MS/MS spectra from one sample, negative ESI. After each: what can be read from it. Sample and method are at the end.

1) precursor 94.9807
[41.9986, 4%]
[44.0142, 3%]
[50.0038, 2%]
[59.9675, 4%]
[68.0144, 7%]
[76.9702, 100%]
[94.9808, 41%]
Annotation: The ion is CH3O3S-. A better scan would help confirm this. (p = 0.90). tR 0.1 min. CE 77.
Fragment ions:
- m/z 94.9808 CH3O3S- precursor
- m/z 76.9702 CHO2S- loss of H2O
Candidates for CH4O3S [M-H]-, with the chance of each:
- Methanesulfonic acid, CS(=O)(=O)O, p=0.23
- C=S(=O)(O)O, p=0.03
- not listed, p=0.74

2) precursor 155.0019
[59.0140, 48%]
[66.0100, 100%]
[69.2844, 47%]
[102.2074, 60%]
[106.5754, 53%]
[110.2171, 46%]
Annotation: Tentative composition C3H7O5S-. A better scan would help confirm this. tR 0.2 min. CE 77.

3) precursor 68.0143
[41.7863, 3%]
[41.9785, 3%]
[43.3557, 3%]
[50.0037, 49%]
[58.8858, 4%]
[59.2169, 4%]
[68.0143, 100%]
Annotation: Likely formula C3H3NO ([M-H]-, ion C3H2NO-). A better scan would help confirm this. (p = 0.84). tR 0.1 min. CE 77.
Fragment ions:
- m/z 68.0143 C3H2NO- precursor
- m/z 50.0037 C3N- loss of H2O

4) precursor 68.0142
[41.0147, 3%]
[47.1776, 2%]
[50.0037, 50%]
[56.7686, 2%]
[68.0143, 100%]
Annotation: Likely formula C3H3NO ([M-H]-, ion C3H2NO-). (p = 0.97). tR 0.1 min. CE 77.
Fragment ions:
- m/z 68.0143 C3H2NO- precursor
- m/z 50.0037 C3N- loss of H2O

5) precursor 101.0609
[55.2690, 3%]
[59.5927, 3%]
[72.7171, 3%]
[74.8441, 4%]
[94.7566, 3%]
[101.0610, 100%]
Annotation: The ion is C5H9O2-. A better scan would help confirm this. tR 0.0 min. CE 77.

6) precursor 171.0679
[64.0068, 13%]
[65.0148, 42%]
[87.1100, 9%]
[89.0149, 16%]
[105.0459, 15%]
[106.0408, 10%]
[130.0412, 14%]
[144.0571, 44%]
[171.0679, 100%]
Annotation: The ion is C9H7N4-. A better scan would help confirm this. (p = 0.96). tR 0.0 min. CE 77.
Fragment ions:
- m/z 171.0679 C9H7N4- precursor
- m/z 144.0571 C8H6N3- loss of HCN
- m/z 130.0412 C7H4N3- loss of C2H3N
- m/z 106.0408 C5H4N3- loss of C4H3N
- m/z 105.0459 C6H5N2- loss of C3H2N2
- m/z 65.0148 C3HN2- loss of C6H6N2
- m/z 64.0068 C3N2-•

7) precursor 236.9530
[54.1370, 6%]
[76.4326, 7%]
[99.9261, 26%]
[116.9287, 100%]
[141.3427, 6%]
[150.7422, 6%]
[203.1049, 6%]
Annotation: Reads as inorganic or metal-containing ion. A better scan would help confirm this. (p = 0.78) The spectrum may be mixed. tR 0.2 min. CE 77.

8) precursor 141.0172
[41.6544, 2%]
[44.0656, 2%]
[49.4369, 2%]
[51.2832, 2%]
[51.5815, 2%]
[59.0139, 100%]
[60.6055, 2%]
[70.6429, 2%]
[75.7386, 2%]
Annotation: Tentative composition C4H6NaO4-. Another ion of the same compound would help confirm this. (p = 0.83). tR 0.1 min. CE 77.
Fragment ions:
- m/z 59.0139 C2H3O2- loss of C2H3NaO2

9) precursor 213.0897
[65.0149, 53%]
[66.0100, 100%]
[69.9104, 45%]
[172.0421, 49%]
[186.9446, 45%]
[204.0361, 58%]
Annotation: The ion is C10H9N6-. A better scan would help confirm this. tR 0.1 min. CE 77.

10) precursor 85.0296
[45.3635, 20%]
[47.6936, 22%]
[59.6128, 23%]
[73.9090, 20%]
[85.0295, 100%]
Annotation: The ion is C4H5O2-. A better scan would help confirm this. tR 0.2 min. CE 77.

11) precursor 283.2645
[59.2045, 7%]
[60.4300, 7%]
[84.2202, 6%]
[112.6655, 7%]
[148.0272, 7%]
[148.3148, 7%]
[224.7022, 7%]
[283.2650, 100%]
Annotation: The ion is C18H35O2-. A better scan would help confirm this. tR 0.1 min. CE 77.

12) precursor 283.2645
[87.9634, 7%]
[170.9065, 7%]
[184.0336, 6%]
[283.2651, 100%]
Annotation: The ion is C18H35O2-. tR 0.1 min. CE 77.

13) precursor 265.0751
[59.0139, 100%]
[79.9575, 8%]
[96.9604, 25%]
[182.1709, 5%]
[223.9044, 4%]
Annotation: Tentative composition C10H17O6S-. A better scan would help confirm this. (p = 0.87). tR 0.1 min. CE 77.
Fragment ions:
- m/z 96.9604 HO4S- loss of C10H16O2
- m/z 59.0139 C2H3O2-

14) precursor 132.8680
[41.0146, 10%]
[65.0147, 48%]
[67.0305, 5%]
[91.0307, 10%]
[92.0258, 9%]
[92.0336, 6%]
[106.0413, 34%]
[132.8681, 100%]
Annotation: No formula scored well. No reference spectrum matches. The spectrum may be mixed. tR 0.1 min. CE 77.

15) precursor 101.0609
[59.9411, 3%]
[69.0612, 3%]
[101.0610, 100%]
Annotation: The ion is C5H9O2-. A better scan would help confirm this. tR 0.2 min. CE 77.

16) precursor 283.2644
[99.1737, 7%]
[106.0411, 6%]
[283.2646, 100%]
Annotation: The ion is C18H35O2-. A better scan would help confirm this. tR 0.2 min. CE 77.

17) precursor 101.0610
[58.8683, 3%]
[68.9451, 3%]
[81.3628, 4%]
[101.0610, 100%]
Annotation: The ion is C5H9O2-. A better scan would help confirm this. tR 0.1 min. CE 77.

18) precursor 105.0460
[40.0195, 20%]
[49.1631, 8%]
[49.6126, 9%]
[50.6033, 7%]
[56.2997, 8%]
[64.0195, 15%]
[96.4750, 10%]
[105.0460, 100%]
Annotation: The ion is C6H5N2-. tR 0.1 min. CE 77.

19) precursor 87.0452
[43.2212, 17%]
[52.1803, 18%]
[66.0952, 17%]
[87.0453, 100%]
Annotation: Tentative composition C4H7O2-. A better scan would help confirm this. tR 0.1 min. CE 77.

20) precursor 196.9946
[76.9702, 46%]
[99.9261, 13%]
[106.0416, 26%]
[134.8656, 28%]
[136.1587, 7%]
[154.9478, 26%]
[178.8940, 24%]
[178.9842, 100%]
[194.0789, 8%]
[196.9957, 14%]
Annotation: Reads as inorganic or metal-containing ion. (p = 0.80) The spectrum may be mixed. tR 0.2 min. CE 77.

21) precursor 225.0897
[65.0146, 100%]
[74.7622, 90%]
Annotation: Likely formula C11H10N6 ([M-H]-, ion C11H9N6-). A better scan would help confirm this. (p = 0.86). tR 0.1 min. CE 77.
Fragment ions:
- m/z 65.0146 C3HN2- loss of C8H8N4

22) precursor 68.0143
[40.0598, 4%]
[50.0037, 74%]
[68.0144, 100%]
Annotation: Likely formula C3H3NO ([M-H]-, ion C3H2NO-). (p = 0.91). tR 0.2 min. CE 77.
Fragment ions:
- m/z 68.0144 C3H2NO- precursor
- m/z 50.0037 C3N- loss of H2O

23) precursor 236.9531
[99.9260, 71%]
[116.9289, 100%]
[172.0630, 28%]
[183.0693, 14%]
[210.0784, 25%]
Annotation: Reads as inorganic or metal-containing ion. (p = 0.80). tR 0.1 min. CE 77.

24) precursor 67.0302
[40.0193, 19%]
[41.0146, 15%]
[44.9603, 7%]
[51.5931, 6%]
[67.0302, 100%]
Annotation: The ion is C3H3N2-. (p = 1.00). tR 0.2 min. CE 77.
Fragment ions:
- m/z 67.0302 C3H3N2- precursor
- m/z 40.0193 C2H2N- loss of HCN

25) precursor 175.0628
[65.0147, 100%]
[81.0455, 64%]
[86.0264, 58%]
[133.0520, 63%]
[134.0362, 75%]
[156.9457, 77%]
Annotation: Tentative composition C8H7N4O-. (p = 0.74). tR 0.2 min. CE 77.
Fragment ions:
- m/z 134.0362 C6H4N3O- loss of C2H3N
- m/z 133.0520 C6H5N4- loss of C2H2O
- m/z 81.0455 C4H5N2- loss of C4H2N2O
- m/z 65.0147 C3HN2- loss of C5H6N2O

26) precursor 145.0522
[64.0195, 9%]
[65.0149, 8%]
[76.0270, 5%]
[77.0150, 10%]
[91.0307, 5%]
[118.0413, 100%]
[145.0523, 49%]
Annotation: Likely formula C7H6N4 ([M-H]-, ion C7H5N4-). A better scan would help confirm this. (p = 0.84). tR 0.0 min. CE 77.
Fragment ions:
- m/z 145.0523 C7H5N4- precursor
- m/z 118.0413 C6H4N3- loss of HCN
- m/z 91.0307 C5H3N2- loss of C2H2N2
- m/z 77.0150 C4HN2- loss of C3H4N2
- m/z 65.0149 C3HN2- loss of C4H4N2
- m/z 64.0195 C4H2N- loss of C3H3N3

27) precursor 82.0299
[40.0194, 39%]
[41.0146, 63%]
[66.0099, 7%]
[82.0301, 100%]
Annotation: The ion is C4H4NO-. May be an in-source fragment. The spectrum may be mixed. tR 0.1 min. CE 77.

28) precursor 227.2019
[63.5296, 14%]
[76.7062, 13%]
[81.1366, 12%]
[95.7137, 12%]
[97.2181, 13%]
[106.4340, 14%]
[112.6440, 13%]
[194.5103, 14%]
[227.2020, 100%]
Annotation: The ion is C14H27O2-. A better scan would help confirm this. Much of the strong signal is not assigned to this ion. The spectrum may be mixed. tR 0.1 min. CE 77.

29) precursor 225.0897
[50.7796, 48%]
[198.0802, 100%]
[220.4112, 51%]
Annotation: Tentative composition C11H9N6-. A better scan would help confirm this. tR 0.1 min. CE 77.

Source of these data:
Source: Escherichia coli
Acquired on: Thermo Orbitrap Exploris 240
Dose: 4x MIC
Material: bacterial cell pellet
Strain: clinical isolate
Time: 2 h
Dataset: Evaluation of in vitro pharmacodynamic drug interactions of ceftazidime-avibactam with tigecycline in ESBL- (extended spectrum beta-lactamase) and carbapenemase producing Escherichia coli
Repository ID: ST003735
